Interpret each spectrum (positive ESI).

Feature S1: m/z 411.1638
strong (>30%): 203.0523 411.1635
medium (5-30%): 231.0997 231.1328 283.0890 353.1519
Ion C18H28NaO9+, likely [M+Na]+ of C18H28O9; structure open. A better scan would help confirm this. (p = 0.75). Retention time: 2.9 min.
Ranked candidates for C18H28O9 [M+Na]+: beta-Glucopyranosyl-11-hydroxyjasmonic acid, CC(C=CCC1C(=O)CCC1CC(=O)O)OC1OC(CO)C(O)C(O)C1O, p=0.07; CC=CC(CC1C(=O)CCC1CC(=O)O)OC1OC(CO)C(O)C(O)C1O, p=0.06; none of these, p=0.87
Assigned peaks: 411.1635: C18H28NaO9+ (precursor); 231.0997: C12H16NaO3+ (loss of C6H12O6); 203.0523: C6H12NaO6+

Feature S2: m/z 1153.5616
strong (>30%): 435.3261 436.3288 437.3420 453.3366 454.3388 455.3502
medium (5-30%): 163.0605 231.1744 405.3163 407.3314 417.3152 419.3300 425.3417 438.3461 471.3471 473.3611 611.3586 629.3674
Ion C54H89O26+, likely [M+H]+ of C54H88O26; structure open. Class: Prenol lipids. (p = 0.85). Retention time: 4.1 min.
Assigned peaks: 471.3471: C30H47O4+; 453.3366: C30H45O3+; 437.3420: C30H45O2+; 435.3261: C30H43O2+; 425.3417: C29H45O2+; 419.3300: C30H43O+; 417.3152: C30H41O+; 407.3314: C29H43O+; 405.3163: C29H41O+; 231.1744: C16H23O+; 163.0605: C6H11O5+

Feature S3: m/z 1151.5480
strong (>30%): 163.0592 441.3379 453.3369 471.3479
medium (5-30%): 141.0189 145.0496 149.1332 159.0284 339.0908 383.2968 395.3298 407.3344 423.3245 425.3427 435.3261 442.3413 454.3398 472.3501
Tentatively CC1(C)CCC2(C(=O)OC3OC(CO)C(O)C(O)C3O)CCC3(C)C(=CCC4C5(C)CC(O)C(OC6OC(CO)C(O)C(O)C6OC6OC(CO)C(O)C(O)C6OC6OC(CO)C(O)C(O)C6O)C(C)(C(=O)O)C5CCC43C)C2C1 or a related isomer (C54H86O26, [M+H]+). Class: Prenol lipids. (p = 0.52). Retention time: 4.2 min.
Assigned peaks: 471.3479: C30H47O4+; 453.3369: C30H45O3+; 441.3379: C29H45O3+; 435.3261: C30H43O2+; 425.3427: C29H45O2+; 395.3298: C28H43O+; 159.0284: C6H7O5+; 149.1332: C11H17+; 145.0496: C6H9O4+; 141.0189: C6H5O4+

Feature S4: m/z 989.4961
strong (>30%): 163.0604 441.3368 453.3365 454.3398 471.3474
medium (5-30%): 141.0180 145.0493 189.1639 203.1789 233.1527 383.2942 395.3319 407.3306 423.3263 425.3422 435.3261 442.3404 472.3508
Tentatively CC1(C)CCC2(C(=O)OC3OC(CO)C(O)C(O)C3O)CCC3(C)C(=CCC4C5(C)CC(O)C(OC6OC(C(=O)O)C(O)C(O)C6OC6OC(CO)C(O)C(O)C6O)C(C)(CO)C5CCC43C)C2C1 or a related isomer (C48H76O21, [M+H]+). (p = 0.52). Retention time: 4.6 min.
Assigned peaks: 471.3474: C30H47O4+; 453.3365: C30H45O3+; 441.3368: C29H45O3+; 435.3261: C30H43O2+; 425.3422: C29H45O2+; 423.3263: C29H43O2+; 407.3306: C29H43O+; 395.3319: C28H43O+; 383.2942: C26H39O2+; 203.1789: C15H23+; 189.1639: C14H21+; 163.0604: C6H11O5+; 145.0493: C6H9O4+; 141.0180: C6H5O4+

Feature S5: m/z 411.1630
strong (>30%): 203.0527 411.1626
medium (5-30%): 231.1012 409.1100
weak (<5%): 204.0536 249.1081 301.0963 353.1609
Ion C18H28NaO9+, likely [M+Na]+ of C18H28O9; structure open. A better scan would help confirm this. (p = 0.91). Retention time: 2.9 min.
Ranked candidates for C18H28O9 [M+Na]+: beta-Glucopyranosyl-11-hydroxyjasmonic acid, CC(C=CCC1C(=O)CCC1CC(=O)O)OC1OC(CO)C(O)C(O)C1O, p=0.09; CC=CC(CC1C(=O)CCC1CC(=O)O)OC1OC(CO)C(O)C(O)C1O, p=0.07; none of these, p=0.84
Assigned peaks: 411.1626: C18H28NaO9+ (precursor); 353.1609: C18H25O7+ (loss of H3NaO2); 203.0527: C6H12NaO6+

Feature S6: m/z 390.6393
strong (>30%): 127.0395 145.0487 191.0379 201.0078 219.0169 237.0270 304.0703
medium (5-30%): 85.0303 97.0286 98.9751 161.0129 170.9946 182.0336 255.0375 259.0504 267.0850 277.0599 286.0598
Low-mass fragments fit 127.0395 C6H7O3+, 97.0286 C5H5O2+. Retention time: 0.5 min.

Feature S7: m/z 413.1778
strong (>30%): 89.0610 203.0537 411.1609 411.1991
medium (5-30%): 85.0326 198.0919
Ion formula C18H30NaO9+; adduct and structure open. A better scan would help confirm this. Retention time: 3.5 min.

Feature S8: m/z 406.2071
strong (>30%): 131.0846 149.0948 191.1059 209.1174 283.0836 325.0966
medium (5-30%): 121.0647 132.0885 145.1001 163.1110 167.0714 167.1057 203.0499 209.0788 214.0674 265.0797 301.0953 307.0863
Ion formula C18H32NO9+; adduct and structure open. This ion alone may not settle the call. Retention time: 3.0 min.

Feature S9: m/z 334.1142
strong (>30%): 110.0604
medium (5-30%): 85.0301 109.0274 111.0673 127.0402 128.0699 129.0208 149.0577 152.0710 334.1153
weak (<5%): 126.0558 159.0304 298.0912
Low-mass fragments fit 152.0710 C8H10NO2+, 110.0604 C6H8NO+. Retention time: 1.0 min.

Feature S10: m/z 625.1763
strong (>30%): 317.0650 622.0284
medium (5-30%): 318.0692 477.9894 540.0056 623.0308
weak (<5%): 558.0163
Ion formula C28H33O16+; adduct and structure open. Much of the strong signal is not assigned to this ion. Retention time: 4.0 min.

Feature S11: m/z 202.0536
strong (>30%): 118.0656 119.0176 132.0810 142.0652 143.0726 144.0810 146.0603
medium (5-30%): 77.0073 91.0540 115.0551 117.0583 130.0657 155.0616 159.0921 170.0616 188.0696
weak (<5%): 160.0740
Low-mass fragments fit 91.0540 C7H7+. Retention time: 0.9 min.

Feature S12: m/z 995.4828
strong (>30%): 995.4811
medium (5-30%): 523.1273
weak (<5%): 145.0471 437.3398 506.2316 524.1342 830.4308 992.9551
Ion formula C48H76NaO20+; adduct and structure open. This ion alone may not settle the call. Retention time: 5.3 min.

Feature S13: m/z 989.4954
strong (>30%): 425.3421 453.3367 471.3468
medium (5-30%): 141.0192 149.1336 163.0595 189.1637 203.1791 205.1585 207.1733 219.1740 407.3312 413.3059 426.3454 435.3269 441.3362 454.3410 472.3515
Tentatively CC1(C)CCC2(C(=O)OC3OC(CO)C(O)C(O)C3O)CCC3(C)C(=CCC4C5(C)CC(O)C(OC6OC(C(=O)O)C(O)C(O)C6OC6OC(CO)C(O)C(O)C6O)C(C)(CO)C5CCC43C)C2C1 or a related isomer (C48H76O21, [M+H]+). (p = 0.52). Retention time: 4.5 min.
Assigned peaks: 471.3468: C30H47O4+; 453.3367: C30H45O3+; 441.3362: C29H45O3+; 435.3269: C30H43O2+; 425.3421: C29H45O2+; 413.3059: C27H41O3+; 407.3312: C29H43O+; 219.1740: C15H23O+; 205.1585: C14H21O+; 203.1791: C15H23+; 189.1637: C14H21+; 163.0595: C6H11O5+; 149.1336: C11H17+; 141.0192: C6H5O4+

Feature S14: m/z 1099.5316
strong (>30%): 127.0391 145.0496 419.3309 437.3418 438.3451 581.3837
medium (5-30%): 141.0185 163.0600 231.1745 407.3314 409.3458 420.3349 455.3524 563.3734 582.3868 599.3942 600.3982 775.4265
Ion C54H83O23+, likely [M+H]+ of C54H82O23; structure open. (p = 0.73). Retention time: 5.5 min.
Ranked candidates for C54H82O23 [M+H]+: CC1=C(O)C(=O)CC(OC2CC(C)(C)CC3C4=CCC5C6(C)CCC(OC7OC(C(=O)O)C(O)C(O)C7OC7OC(CO)C(O)C(O)C7OC7OC(CO)C(O)C(O)C7O)C(C)(CO)C6CCC5(C)C4(C)CCC23C=O)O1 (in silico), p=0.10; none of these, p=0.90
Assigned peaks: 775.4265: C42H63O13+; 455.3524: C30H47O3+; 437.3418: C30H45O2+; 419.3309: C30H43O+; 409.3458: C29H45O+; 407.3314: C29H43O+; 231.1745: C16H23O+; 163.0600: C6H11O5+; 145.0496: C6H9O4+; 141.0185: C6H5O4+; 127.0391: C6H7O3+

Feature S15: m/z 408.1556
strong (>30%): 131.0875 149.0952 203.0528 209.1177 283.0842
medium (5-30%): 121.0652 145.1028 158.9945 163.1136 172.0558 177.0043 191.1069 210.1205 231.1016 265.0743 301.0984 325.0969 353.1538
Low-mass fragments fit 121.0652 C8H9O+. Retention time: 2.9 min.

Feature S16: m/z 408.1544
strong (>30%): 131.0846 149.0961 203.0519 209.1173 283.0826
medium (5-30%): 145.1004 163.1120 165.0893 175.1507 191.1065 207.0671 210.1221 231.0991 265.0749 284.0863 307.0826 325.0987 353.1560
Low-mass fragments fit 163.1120 C11H15O+, 149.0961 C10H13O+. Retention time: 2.9 min.

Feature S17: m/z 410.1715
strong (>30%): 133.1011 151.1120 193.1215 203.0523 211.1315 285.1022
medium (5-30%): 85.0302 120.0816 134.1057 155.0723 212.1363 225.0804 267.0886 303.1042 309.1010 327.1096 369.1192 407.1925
Low-mass fragments fit 151.1120 C10H15O+, 133.1011 C10H13+. Retention time: 3.4 min.

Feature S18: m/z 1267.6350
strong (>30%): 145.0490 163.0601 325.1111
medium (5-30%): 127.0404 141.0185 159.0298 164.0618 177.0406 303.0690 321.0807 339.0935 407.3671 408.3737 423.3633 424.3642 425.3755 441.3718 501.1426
Tentatively CC1(C)CCC2(C(=O)OC3OC(CO)C(O)C(O)C3O)CCC3(C)C(=CCC4C5(C)CCC(OC6OC(CO)C(O)C(OC7OC(CO)C(O)C(O)C7O)C6OC6OC(CO)C(O)C(O)C6OC6OC(CO)C(O)C(O)C6O)C(C)(C)C5CCC43C)C2C1 or a related isomer (C60H98O28, [M+H]+). Class: Prenol lipids. (p = 0.52). Retention time: 4.5 min.
Assigned peaks: 441.3718: C30H49O2+; 423.3633: C30H47O+; 407.3671: C30H47+; 339.0935: C12H19O11+; 163.0601: C6H11O5+; 159.0298: C6H7O5+; 145.0490: C6H9O4+; 141.0185: C6H5O4+

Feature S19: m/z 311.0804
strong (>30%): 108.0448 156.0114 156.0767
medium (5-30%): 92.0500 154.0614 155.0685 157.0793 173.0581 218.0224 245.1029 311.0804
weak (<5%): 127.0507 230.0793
[M+H]+ of C12H14N4O4S, probably Sulfadimethoxine, COc1cc(NS(=O)(=O)c2ccc(N)cc2)nc(OC)n1. Class: Benzene and substituted derivatives. (p = 0.79). Retention time: 4.4 min.
Ranked candidates for C12H14N4O4S [M+H]+: Sulfadimethoxine, COc1cc(NS(=O)(=O)c2ccc(N)cc2)nc(OC)n1, p=0.79; sulphamoprine, COc1cc(OC)nc(NS(=O)(=O)c2ccc(N)cc2)n1, p=0.09; Sulfadoxine, COc1ncnc(NS(=O)(=O)c2ccc(N)cc2)c1OC, p=0.05; none of these, p=0.07
Assigned peaks: 311.0804: C12H15N4O4S+ (precursor); 245.1029: C12H13N4O2+ (loss of H2O2S); 218.0224: C6H8N3O4S+ (loss of C6H7N); 156.0767: C6H10N3O2+ (loss of C6H5NO2S); 156.0114: C6H6NO2S+ (loss of C6H9N3O2); 154.0614: C6H8N3O2+ (loss of C6H7NO2S); 127.0507: C5H7N2O2+ (loss of C7H8N2O2S); 108.0448: C6H6NO+; 92.0500: C6H6N+

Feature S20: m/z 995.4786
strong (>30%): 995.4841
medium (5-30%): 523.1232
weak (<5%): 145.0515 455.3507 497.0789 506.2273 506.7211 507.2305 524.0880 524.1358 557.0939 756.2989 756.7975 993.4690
Ion formula C48H76NaO20+; adduct and structure open. This ion alone may not settle the call. Retention time: 5.2 min.

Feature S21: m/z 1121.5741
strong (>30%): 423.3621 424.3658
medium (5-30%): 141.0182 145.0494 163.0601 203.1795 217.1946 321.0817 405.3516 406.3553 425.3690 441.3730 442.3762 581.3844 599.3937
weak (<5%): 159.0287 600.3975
Tentatively Camellioside D, CC1(C)CCC2(CO)C(O)CC3(C)C(=CCC4C5(C)CCC(OC6OC(C(=O)O)C(O)C(OC7OC(CO)C(O)C(O)C7OC7OC(CO)C(O)C(O)C7O)C6OC6OC(CO)C(O)C(O)C6O)C(C)(C)C5CCC43C)C2C1 or a related isomer (C54H88O24, [M+H]+). Class: Prenol lipids. (p = 0.52). Retention time: 4.7 min.
Ranked candidates for C54H88O24 [M+H]+: Camellioside D, CC1(C)CCC2(CO)C(O)CC3(C)C(=CCC4C5(C)CCC(OC6OC(C(=O)O)C(O)C(OC7OC(CO)C(O)C(O)C7OC7OC(CO)C(O)C(O)C7O)C6OC6OC(CO)C(O)C(O)C6O)C(C)(C)C5CCC43C)C2C1, p=0.07; CC1(C)CC(OC2OC(CO)C(O)C(O)C2O)C2(C)CCC3(C)C(=CCC4C5(C)CCC(OC6OC(C(=O)O)C(O)C(O)C6OC6OC(CO)C(O)C(O)C6OC6OC(CO)C(O)C(O)C6O)C(C)(CO)C5CCC43C)C2C1 (in silico), p=0.03; none of these, p=0.90
Assigned peaks: 441.3730: C30H49O2+; 423.3621: C30H47O+; 405.3516: C30H45+; 321.0817: C12H17O10+; 217.1946: C16H25+; 203.1795: C15H23+; 163.0601: C6H11O5+; 159.0287: C6H7O5+; 145.0494: C6H9O4+; 141.0182: C6H5O4+

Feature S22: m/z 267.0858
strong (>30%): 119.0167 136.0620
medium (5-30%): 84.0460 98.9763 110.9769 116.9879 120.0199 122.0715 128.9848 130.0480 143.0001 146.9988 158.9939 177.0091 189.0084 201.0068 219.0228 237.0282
Low-mass fragments fit 136.0620 C5H6N5+, 122.0715 C6H8N3+. Retention time: 0.6 min.

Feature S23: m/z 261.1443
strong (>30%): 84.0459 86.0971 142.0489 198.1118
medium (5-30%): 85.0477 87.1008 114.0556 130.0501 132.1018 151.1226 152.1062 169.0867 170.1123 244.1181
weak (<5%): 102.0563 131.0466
Ion formula C11H21N2O5+; adduct and structure open. Class: Carboxylic acids and derivatives. (p = 1.00). Retention time: 1.1 min.
Assigned peaks: 244.1181: C11H18NO5+ (loss of NH3); 198.1118: C10H16NO3+ (loss of CH5NO2); 169.0867: C9H13O3+ (loss of C2H8N2O2); 152.1062: C9H14NO+ (loss of C2H7NO4); 151.1226: C9H15N2+ (loss of C2H6O5); 132.1018: C6H14NO2+ (loss of C5H7NO3); 130.0501: C5H8NO3+ (loss of C6H13NO2); 114.0556: C5H8NO2+ (loss of C6H13NO3); 86.0971: C5H12N+ (loss of C6H9NO5)

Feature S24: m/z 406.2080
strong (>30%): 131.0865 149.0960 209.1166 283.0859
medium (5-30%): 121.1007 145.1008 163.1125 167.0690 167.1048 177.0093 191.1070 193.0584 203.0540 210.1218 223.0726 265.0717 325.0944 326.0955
Ion C18H32NO9+, likely [M+NH4]+ of C18H28O9; structure open. This ion alone may not settle the call. (p = 0.85). Retention time: 3.0 min.
Assigned peaks: 209.1166: C12H17O3+ (loss of C6H15NO6); 191.1070: C12H15O2+; 163.1125: C11H15O+; 149.0960: C10H13O+; 145.1008: C11H13+; 131.0865: C10H11+; 121.1007: C9H13+

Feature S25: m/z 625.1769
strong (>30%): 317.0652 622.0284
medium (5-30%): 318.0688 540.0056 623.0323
Ion formula C28H33O16+; adduct and structure open. Retention time: 4.0 min.

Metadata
Source given for the study: food metagenome
Acquired on: maXis
Preparation in this study: Global FoodOmics ethanol extraction; C18 reversed-phase UHPLC; Bruker maXis Impact QTOF, positive polarity data-dependent LC-MS/MS.
Material: baby lima beans
Method: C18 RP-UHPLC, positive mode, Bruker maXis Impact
Extract: ethanol
Setting: food
Food type: Lima_beans_dry_cooked_NS_as_to_fat_added_in_cooking
Study: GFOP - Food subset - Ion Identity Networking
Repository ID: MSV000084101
